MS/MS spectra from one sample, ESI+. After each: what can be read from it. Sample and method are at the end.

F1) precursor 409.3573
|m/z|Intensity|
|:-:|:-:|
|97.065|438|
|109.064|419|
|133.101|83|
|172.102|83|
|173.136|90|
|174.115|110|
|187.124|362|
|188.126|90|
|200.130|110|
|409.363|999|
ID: Small ions: 133.101 C10H13+, 97.065 C6H9O+. Eluted at 559 s.

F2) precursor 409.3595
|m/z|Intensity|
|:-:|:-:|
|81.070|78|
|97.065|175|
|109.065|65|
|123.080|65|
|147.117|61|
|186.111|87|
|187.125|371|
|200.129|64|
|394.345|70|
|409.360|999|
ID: Small ions: 147.117 C11H15+, 109.065 C7H9O+, 97.065 C6H9O+, 81.070 C6H9+. Eluted at 558 s.

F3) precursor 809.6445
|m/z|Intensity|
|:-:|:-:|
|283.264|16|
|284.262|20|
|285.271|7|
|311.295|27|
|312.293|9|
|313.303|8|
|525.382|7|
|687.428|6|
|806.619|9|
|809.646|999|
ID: Ion formula probably C46H90NaO9+. This ion alone may not settle the call. Eluted at 576 s.

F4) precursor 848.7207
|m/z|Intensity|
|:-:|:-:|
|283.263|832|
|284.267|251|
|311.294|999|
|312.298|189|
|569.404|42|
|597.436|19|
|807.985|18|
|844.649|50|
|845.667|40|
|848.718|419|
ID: Tentatively CCCCCCCCCCCCCCCCCC(=O)OCCOCCOCCOCCOCCOCCOCCOC(=O)CCCCCCCCCCCCCCC or a related isomer (C48H94O10, [M+NH4]+). Likely class: Glycerolipids. (p = 0.53). Eluted at 563 s.
Ranked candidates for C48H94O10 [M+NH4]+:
  CCCCCCCCCCCCCCCCCC(=O)OCCOCCOCCOCCOCCOCCOCCOC(=O)CCCCCCCCCCCCCCC, p=0.44
  none of these, p=0.56
Assigned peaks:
  283.263 C18H35O2+
  311.294 C20H39O2+
  848.718 C48H98NO10+ precursor

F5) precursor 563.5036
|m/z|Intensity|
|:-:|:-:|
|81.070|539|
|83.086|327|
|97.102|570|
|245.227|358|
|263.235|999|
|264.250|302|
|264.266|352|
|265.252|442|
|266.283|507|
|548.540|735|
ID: Ion formula probably C36H67O4+. Eluted at 574 s.

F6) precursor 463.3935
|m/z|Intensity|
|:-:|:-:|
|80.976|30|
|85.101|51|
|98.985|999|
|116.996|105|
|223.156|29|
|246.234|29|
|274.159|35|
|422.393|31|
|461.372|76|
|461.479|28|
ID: Ion formula probably C26H56O4P+. (p = 0.77). Eluted at 553 s.
Assigned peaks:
  85.101 C6H13+
  98.985 H4O4P+

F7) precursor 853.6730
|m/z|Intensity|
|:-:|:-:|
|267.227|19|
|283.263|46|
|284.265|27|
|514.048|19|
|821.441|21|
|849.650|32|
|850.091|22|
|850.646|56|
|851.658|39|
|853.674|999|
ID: Ion formula probably C48H94NaO10+. This ion alone may not settle the call. Eluted at 572 s.

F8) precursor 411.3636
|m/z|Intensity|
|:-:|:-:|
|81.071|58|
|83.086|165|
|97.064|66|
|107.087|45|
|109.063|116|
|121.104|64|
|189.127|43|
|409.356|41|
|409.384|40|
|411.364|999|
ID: Ion formula probably C29H47O+. This scan alone may not settle the call. Eluted at 545 s.

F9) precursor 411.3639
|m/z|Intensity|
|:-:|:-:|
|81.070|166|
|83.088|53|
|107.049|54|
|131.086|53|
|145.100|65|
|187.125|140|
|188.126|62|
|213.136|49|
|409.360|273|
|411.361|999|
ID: Ion formula probably C29H47O+. This scan alone may not settle the call. Eluted at 556 s.

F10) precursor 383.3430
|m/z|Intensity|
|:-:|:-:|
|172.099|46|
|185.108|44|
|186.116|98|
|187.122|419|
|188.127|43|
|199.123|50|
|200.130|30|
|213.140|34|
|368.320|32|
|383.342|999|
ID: Ion formula probably C26H43N2+. (p = 0.82). Eluted at 556 s.
Assigned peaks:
  172.099 C11H12N2+•
  185.108 C12H13N2+
  186.116 C12H14N2+•
  187.122 C12H15N2+
  199.123 C13H15N2+
  383.342 C26H43N2+ precursor

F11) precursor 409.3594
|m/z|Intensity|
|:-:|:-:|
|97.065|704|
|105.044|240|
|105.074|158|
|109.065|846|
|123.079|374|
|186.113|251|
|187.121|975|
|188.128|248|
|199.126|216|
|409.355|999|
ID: Small ions: 109.065 C7H9O+, 105.044 C6H5N2+, 97.065 C6H9O+. Eluted at 561 s.

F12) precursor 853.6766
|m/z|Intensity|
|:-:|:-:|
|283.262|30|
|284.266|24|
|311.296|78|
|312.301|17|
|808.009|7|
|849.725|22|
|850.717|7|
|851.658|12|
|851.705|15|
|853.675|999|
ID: Ion formula probably C48H94NaO10+. This ion alone may not settle the call. Eluted at 561 s.

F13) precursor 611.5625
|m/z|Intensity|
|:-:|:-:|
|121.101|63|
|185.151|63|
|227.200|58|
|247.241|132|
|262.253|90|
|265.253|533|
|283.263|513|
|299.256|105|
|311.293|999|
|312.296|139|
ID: Candidate ion formulas, none certain: C38H75O5+, score 0.68. The first would be C38H74O5 as [M+H]+. Assuming C38H75O5+: peaks explained: 311.293 C20H39O2+, 283.263 C18H35O2+, 265.253 C18H33O+, 227.200 C14H27O2+, 121.101 C9H13+. Eluted at 582 s.

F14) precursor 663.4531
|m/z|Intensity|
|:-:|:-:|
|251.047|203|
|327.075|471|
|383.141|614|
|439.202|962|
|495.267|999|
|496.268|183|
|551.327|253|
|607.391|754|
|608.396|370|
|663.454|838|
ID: Likely Tris(2,4-di-tert-butylphenyl)phosphate, CC(C)(C)c1ccc(OP(=O)(Oc2ccc(C(C)(C)C)cc2C(C)(C)C)Oc2ccc(C(C)(C)C)cc2C(C)(C)C)c(C(C)(C)C)c1 (C42H63O4P, [M+H]+). (p = 0.81). Eluted at 567 s.
Ranked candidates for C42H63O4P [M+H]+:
  Tris(2,4-di-tert-butylphenyl)phosphate, CC(C)(C)c1ccc(OP(=O)(Oc2ccc(C(C)(C)C)cc2C(C)(C)C)Oc2ccc(C(C)(C)C)cc2C(C)(C)C)c(C(C)(C)C)c1, p=0.81
  none of these, p=0.19
Assigned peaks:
  251.047 C12H12O4P+
  383.141 C22H24O4P+
  495.267 C30H40O4P+
  551.327 C34H48O4P+
  607.391 C38H56O4P+ (loss of C4H8)
  663.454 C42H64O4P+ precursor

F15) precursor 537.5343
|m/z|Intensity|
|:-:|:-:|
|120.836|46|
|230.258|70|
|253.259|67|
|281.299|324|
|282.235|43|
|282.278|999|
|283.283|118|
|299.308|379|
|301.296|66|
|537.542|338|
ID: Ion formula probably C34H69N2O2+. This scan alone may not settle the call. Eluted at 582 s.

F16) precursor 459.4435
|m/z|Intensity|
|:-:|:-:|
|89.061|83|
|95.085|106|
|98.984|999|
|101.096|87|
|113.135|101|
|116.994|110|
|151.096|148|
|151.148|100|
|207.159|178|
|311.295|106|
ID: Small ions: 151.148 C11H19+, 95.085 C7H11+. Eluted at 546 s.

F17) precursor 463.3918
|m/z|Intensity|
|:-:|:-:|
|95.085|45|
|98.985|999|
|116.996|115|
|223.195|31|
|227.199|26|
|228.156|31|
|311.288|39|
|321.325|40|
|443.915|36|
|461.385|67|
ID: Ion formula probably C26H56O4P+. This scan alone may not settle the call. (p = 0.75). Eluted at 555 s.
Assigned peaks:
  95.085 C7H11+
  98.985 H4O4P+

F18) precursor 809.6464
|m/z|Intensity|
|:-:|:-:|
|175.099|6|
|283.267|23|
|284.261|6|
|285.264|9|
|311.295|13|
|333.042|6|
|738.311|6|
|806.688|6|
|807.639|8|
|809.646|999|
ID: Ion formula probably C46H90NaO9+. This ion alone may not settle the call. Eluted at 576 s.

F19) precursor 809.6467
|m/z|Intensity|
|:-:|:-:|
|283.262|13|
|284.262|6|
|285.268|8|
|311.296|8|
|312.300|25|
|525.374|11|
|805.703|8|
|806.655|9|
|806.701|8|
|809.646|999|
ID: Ion formula probably C46H90NaO9+. This ion alone may not settle the call. Eluted at 577 s.

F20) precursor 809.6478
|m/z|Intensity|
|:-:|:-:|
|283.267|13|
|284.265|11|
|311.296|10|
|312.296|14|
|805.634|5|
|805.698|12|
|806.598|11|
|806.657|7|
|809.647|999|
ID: Ion formula probably C46H90NaO9+. This ion alone may not settle the call. Eluted at 580 s.

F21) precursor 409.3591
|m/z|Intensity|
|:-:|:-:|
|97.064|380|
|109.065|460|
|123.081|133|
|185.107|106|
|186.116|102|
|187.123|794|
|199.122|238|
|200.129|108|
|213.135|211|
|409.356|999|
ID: Small ions: 123.081 C8H11O+, 109.065 C7H9O+. Eluted at 559 s.

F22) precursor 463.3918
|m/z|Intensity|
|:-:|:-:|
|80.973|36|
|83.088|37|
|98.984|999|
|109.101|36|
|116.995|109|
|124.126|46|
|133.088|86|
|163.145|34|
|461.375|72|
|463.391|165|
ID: Ion formula probably C26H56O4P+. (p = 0.51). Eluted at 553 s.
Assigned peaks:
  98.984 H4O4P+
  463.391 C26H56O4P+ precursor

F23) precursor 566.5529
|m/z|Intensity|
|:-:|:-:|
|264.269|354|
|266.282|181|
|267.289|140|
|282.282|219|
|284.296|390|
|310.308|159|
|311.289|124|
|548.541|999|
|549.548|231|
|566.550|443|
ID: Composition C36H72NO3+; not identified further. Likely class: Sphingolipids. (p = 0.91). Eluted at 568 s.
Assigned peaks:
  264.269 C18H34N+
  548.541 C36H70NO2+ (loss of H2O)
  566.550 C36H72NO3+ precursor

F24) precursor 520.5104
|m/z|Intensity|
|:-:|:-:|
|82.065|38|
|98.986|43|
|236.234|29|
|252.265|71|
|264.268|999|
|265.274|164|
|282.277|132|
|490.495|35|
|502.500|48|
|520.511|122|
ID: Composition C34H66NO2+; not identified further. This scan alone may not settle the call. (p = 0.95). Eluted at 550 s.
Assigned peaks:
  264.268 C18H34N+
  502.500 C34H64NO+ (loss of H2O)
  520.511 C34H66NO2+ precursor

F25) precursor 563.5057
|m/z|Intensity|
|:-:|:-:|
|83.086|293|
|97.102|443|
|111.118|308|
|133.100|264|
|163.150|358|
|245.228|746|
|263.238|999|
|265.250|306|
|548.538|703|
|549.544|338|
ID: Ion formula probably C36H67O4+. This scan alone may not settle the call. Eluted at 572 s.

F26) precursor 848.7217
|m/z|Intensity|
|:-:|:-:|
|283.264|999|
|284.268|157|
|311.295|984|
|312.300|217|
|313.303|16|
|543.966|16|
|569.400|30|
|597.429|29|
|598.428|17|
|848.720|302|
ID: Tentatively CCCCCCCCCCCCCCCCCC(=O)OCCOCCOCCOCCOCCOCCOCCOC(=O)CCCCCCCCCCCCCCC or a related isomer (C48H94O10, [M+NH4]+). Likely class: Glycerolipids. (p = 0.53). Eluted at 565 s.
Ranked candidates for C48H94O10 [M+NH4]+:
  CCCCCCCCCCCCCCCCCC(=O)OCCOCCOCCOCCOCCOCCOCCOC(=O)CCCCCCCCCCCCCCC, p=0.44
  none of these, p=0.56
Assigned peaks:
  283.264 C18H35O2+
  311.295 C20H39O2+
  848.720 C48H98NO10+ precursor

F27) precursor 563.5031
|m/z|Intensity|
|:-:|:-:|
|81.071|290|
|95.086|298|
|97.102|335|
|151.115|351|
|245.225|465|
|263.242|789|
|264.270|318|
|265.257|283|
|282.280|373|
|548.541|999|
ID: Ion formula probably C36H67O4+. This scan alone may not settle the call. Some main peaks are unassigned, so the spectrum may be mixed. Eluted at 571 s.

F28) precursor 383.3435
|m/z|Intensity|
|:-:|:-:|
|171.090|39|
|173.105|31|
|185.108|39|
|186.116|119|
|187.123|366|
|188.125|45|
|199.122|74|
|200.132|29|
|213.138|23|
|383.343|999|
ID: Ion formula probably C26H43N2+. This scan alone may not settle the call. (p = 0.89). Eluted at 556 s.
Assigned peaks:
  185.108 C12H13N2+
  186.116 C12H14N2+•
  187.123 C12H15N2+
  199.122 C13H15N2+
  383.343 C26H43N2+ precursor

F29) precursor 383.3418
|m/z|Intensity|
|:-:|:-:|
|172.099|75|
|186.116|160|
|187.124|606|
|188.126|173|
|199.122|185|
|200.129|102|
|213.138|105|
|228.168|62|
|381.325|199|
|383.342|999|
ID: Ion formula probably C26H43N2+. This scan alone may not settle the call. (p = 0.89). Eluted at 554 s.
Assigned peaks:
  172.099 C11H12N2+•
  186.116 C12H14N2+•
  187.124 C12H15N2+
  213.138 C14H17N2+
  383.342 C26H43N2+ precursor

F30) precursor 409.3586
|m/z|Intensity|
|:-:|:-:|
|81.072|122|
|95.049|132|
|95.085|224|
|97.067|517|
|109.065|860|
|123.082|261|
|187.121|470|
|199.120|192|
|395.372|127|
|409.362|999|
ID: Small ions: 109.065 C7H9O+, 95.085 C7H11+, 95.049 C6H7O+. Eluted at 562 s.

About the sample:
Species: Homo sapiens
Acquired on: maXis
Preparation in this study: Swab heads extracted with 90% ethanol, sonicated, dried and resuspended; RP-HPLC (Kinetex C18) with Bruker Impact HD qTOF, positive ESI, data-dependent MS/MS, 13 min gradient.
This injection: method: RP C18 LC-MS/MS positive, maXis qTOF; extract: 90% ethanol; material: feces (swab extract)
Data set: AMG 500 antibiotics 09222016
MassIVE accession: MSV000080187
